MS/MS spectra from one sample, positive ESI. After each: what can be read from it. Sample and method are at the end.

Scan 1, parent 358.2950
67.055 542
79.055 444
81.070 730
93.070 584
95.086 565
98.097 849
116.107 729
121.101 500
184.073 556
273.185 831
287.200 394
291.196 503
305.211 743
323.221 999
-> By mass alone: 121.101 C9H13+, 98.097 C6H12N+, 95.086 C7H11+, 93.070 C7H9+, 81.070 C6H9+, 79.055 C6H7+, 67.055 C5H7+. Observed at 391 s.

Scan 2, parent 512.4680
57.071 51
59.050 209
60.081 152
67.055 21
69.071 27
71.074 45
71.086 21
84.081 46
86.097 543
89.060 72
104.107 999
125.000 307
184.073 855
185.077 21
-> By mass alone: 104.107 C5H14NO+, 89.060 C4H9O2+, 86.097 C5H12N+, 60.081 C3H10N+, 59.050 C3H7O+, 57.071 C4H9+. Commonly read as 104.107 (choline), though other structures fit. Observed at 388 s.

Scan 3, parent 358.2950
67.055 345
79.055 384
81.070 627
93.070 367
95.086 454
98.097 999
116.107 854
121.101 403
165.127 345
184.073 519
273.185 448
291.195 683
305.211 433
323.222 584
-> By mass alone: 121.101 C9H13+, 98.097 C6H12N+, 95.086 C7H11+, 93.070 C7H9+, 81.070 C6H9+, 79.055 C6H7+, 67.055 C5H7+. Observed at 392 s.

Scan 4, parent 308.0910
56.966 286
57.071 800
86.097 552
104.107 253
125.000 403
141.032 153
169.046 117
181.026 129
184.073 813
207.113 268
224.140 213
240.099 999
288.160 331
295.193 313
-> By mass alone: 104.107 C5H14NO+, 86.097 C5H12N+, 57.071 C4H9+. Commonly read as 104.107 (choline), though other structures fit. Observed at 390 s.

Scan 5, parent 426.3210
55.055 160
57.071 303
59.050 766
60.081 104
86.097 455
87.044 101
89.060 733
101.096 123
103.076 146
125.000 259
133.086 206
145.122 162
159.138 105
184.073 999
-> By mass alone: 89.060 C4H9O2+, 87.044 C4H7O2+, 86.097 C5H12N+, 60.081 C3H10N+, 59.050 C3H7O+, 57.071 C4H9+, 55.055 C4H7+. Commonly read as 89.060 (polyethylene glycol unit), though other structures fit. Observed at 389 s.

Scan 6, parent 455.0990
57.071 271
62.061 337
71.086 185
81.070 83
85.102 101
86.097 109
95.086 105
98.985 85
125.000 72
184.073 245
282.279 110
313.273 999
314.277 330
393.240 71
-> By mass alone: 95.086 C7H11+, 86.097 C5H12N+, 85.102 C6H13+, 81.070 C6H9+, 71.086 C5H11+, 62.061 C2H8NO+, 57.071 C4H9+. Observed at 390 s.

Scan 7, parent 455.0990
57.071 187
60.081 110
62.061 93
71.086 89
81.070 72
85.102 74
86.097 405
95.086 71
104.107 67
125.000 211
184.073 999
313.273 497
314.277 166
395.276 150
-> By mass alone: 104.107 C5H14NO+, 95.086 C7H11+, 86.097 C5H12N+, 85.102 C6H13+, 81.070 C6H9+, 71.086 C5H11+, 62.061 C2H8NO+, 60.081 C3H10N+, 57.071 C4H9+. Observed at 389 s.

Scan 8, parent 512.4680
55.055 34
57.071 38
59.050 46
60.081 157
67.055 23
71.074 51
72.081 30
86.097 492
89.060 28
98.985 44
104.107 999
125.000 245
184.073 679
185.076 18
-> By mass alone: 104.107 C5H14NO+, 86.097 C5H12N+, 60.081 C3H10N+. Commonly read as 104.107 (choline), though other structures fit. Observed at 391 s.

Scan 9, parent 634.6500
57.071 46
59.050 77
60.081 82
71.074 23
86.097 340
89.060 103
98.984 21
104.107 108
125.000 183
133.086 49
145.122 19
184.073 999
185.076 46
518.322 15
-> By mass alone: 104.107 C5H14NO+, 89.060 C4H9O2+, 86.097 C5H12N+, 60.081 C3H10N+, 59.050 C3H7O+. Observed at 391 s.

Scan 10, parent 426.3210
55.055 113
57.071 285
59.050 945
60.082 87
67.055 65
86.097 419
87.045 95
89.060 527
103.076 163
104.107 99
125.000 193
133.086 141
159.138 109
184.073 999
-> By mass alone: 104.107 C5H14NO+, 89.060 C4H9O2+, 87.045 C4H7O2+, 86.097 C5H12N+, 67.055 C5H7+, 60.082 C3H10N+, 59.050 C3H7O+, 57.071 C4H9+, 55.055 C4H7+. Commonly read as 89.060 (polyethylene glycol unit), though other structures fit. Observed at 392 s.

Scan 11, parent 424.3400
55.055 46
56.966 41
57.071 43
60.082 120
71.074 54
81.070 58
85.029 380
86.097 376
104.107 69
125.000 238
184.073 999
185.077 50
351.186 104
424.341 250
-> By mass alone: 104.107 C5H14NO+, 86.097 C5H12N+, 85.029 C4H5O2+, 81.070 C6H9+, 60.082 C3H10N+. Commonly read as 85.029 (the acylcarnitine marker), though other structures fit. Observed at 390 s.

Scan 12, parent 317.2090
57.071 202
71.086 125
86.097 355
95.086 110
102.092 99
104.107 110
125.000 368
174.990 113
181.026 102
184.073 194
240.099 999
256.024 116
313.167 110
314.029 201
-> By mass alone: 104.107 C5H14NO+, 95.086 C7H11+, 86.097 C5H12N+, 71.086 C5H11+, 57.071 C4H9+. Observed at 390 s.

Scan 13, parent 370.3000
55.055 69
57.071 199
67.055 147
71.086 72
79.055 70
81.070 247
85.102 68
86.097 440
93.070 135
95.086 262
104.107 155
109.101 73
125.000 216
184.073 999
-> By mass alone: 109.101 C8H13+, 104.107 C5H14NO+, 95.086 C7H11+, 93.070 C7H9+, 86.097 C5H12N+, 85.102 C6H13+, 81.070 C6H9+, 79.055 C6H7+, 71.086 C5H11+, 67.055 C5H7+, 57.071 C4H9+, 55.055 C4H7+. Commonly read as 104.107 (choline), though other structures fit. Observed at 389 s.

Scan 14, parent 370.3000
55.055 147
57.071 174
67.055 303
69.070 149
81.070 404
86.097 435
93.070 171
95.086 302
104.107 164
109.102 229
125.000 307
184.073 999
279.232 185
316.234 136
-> By mass alone: 109.102 C8H13+, 104.107 C5H14NO+, 95.086 C7H11+, 93.070 C7H9+, 86.097 C5H12N+, 81.070 C6H9+, 69.070 C5H9+, 67.055 C5H7+, 57.071 C4H9+, 55.055 C4H7+. Commonly read as 104.107 (choline), though other structures fit. Observed at 391 s.

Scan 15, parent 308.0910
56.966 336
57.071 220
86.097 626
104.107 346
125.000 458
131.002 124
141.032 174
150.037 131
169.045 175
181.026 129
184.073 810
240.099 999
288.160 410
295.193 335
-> By mass alone: 104.107 C5H14NO+, 86.097 C5H12N+, 57.071 C4H9+. Commonly read as 104.107 (choline), though other structures fit. Formula candidates: C10H18N3O6S+, score 0.16. Observed at 389 s.

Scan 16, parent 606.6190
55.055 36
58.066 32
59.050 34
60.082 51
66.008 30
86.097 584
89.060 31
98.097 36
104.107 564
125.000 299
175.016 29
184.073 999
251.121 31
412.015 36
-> By mass alone: 104.107 C5H14NO+, 86.097 C5H12N+, 60.082 C3H10N+. Commonly read as 104.107 (choline), though other structures fit. Observed at 388 s.

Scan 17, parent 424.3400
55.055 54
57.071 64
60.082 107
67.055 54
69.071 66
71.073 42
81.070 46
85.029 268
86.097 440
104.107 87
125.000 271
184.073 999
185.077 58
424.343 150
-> By mass alone: 104.107 C5H14NO+, 86.097 C5H12N+, 85.029 C4H5O2+, 69.071 C5H9+, 67.055 C5H7+, 60.082 C3H10N+, 57.071 C4H9+, 55.055 C4H7+. Commonly read as 85.029 (the acylcarnitine marker), though other structures fit. Observed at 391 s.

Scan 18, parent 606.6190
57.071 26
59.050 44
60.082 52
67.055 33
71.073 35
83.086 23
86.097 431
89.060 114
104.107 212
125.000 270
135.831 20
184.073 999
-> By mass alone: 104.107 C5H14NO+, 89.060 C4H9O2+, 86.097 C5H12N+, 60.082 C3H10N+. Commonly read as 104.107 (choline), though other structures fit. Observed at 391 s.

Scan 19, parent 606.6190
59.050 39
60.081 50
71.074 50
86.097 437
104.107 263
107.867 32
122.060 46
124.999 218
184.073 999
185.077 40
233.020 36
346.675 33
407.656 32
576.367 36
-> By mass alone: 104.107 C5H14NO+, 86.097 C5H12N+, 60.081 C3H10N+. Commonly read as 104.107 (choline), though other structures fit. Observed at 390 s.

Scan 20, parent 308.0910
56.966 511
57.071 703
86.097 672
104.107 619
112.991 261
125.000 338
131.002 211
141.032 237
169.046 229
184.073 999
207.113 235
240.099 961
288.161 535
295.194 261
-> By mass alone: 104.107 C5H14NO+, 86.097 C5H12N+, 57.071 C4H9+. Commonly read as 104.107 (choline), though other structures fit. Observed at 392 s.

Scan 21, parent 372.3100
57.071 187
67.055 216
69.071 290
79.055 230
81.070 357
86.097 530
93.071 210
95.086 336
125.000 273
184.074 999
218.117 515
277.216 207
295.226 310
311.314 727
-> By mass alone: 95.086 C7H11+, 93.071 C7H9+, 86.097 C5H12N+, 81.070 C6H9+, 79.055 C6H7+, 69.071 C5H9+, 67.055 C5H7+, 57.071 C4H9+. Observed at 389 s.

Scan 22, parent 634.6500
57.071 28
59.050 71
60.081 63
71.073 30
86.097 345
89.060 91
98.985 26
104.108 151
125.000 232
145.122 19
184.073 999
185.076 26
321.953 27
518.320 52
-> By mass alone: 104.108 C5H14NO+, 89.060 C4H9O2+, 86.097 C5H12N+, 60.081 C3H10N+, 59.050 C3H7O+. Commonly read as 104.108 (choline), though other structures fit. Observed at 390 s.

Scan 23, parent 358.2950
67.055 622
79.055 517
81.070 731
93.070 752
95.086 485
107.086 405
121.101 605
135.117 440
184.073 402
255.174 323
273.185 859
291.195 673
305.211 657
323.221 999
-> By mass alone: 121.101 C9H13+, 107.086 C8H11+, 95.086 C7H11+, 93.070 C7H9+, 81.070 C6H9+, 79.055 C6H7+, 67.055 C5H7+. Observed at 389 s.

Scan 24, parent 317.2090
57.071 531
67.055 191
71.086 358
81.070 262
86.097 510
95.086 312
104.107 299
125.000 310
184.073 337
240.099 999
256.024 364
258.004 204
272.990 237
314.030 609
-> By mass alone: 104.107 C5H14NO+, 95.086 C7H11+, 86.097 C5H12N+, 81.070 C6H9+, 71.086 C5H11+, 67.055 C5H7+, 57.071 C4H9+. Commonly read as 104.107 (choline), though other structures fit. Observed at 392 s.

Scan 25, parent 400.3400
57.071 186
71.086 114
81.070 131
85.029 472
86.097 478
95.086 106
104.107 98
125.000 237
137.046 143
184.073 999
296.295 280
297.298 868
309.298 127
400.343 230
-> By mass alone: 104.107 C5H14NO+, 95.086 C7H11+, 86.097 C5H12N+, 85.029 C4H5O2+, 81.070 C6H9+, 71.086 C5H11+, 57.071 C4H9+. Observed at 391 s.

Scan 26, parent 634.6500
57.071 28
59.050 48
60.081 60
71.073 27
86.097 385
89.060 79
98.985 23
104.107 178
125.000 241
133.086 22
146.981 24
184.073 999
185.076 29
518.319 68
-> By mass alone: 104.107 C5H14NO+, 89.060 C4H9O2+, 86.097 C5H12N+, 60.081 C3H10N+. Commonly read as 104.107 (choline), though other structures fit. Observed at 388 s.

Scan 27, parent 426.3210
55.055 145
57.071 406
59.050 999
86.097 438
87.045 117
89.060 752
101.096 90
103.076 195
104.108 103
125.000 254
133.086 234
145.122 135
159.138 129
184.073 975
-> By mass alone: 104.108 C5H14NO+, 89.060 C4H9O2+, 87.045 C4H7O2+, 86.097 C5H12N+, 59.050 C3H7O+, 57.071 C4H9+, 55.055 C4H7+. Commonly read as 89.060 (polyethylene glycol unit), though other structures fit. Observed at 390 s.

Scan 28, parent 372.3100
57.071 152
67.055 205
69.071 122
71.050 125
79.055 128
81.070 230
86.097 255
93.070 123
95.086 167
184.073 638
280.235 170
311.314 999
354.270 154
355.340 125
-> By mass alone: 95.086 C7H11+, 93.070 C7H9+, 86.097 C5H12N+, 81.070 C6H9+, 79.055 C6H7+, 69.071 C5H9+, 67.055 C5H7+, 57.071 C4H9+. Observed at 391 s.

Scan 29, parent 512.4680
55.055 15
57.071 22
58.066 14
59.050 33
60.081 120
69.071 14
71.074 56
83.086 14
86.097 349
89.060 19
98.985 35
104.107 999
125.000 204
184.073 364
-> By mass alone: 104.107 C5H14NO+, 86.097 C5H12N+, 60.081 C3H10N+. Commonly read as 104.107 (choline), though other structures fit. Observed at 390 s.

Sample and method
Species: Papio
Mass spectrometer: Q Exactive
Preparation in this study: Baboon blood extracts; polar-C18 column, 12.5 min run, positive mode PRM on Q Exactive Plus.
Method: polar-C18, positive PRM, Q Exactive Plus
Material: blood
Project: Massive UTEP BB Pos PRM 04192019
MassIVE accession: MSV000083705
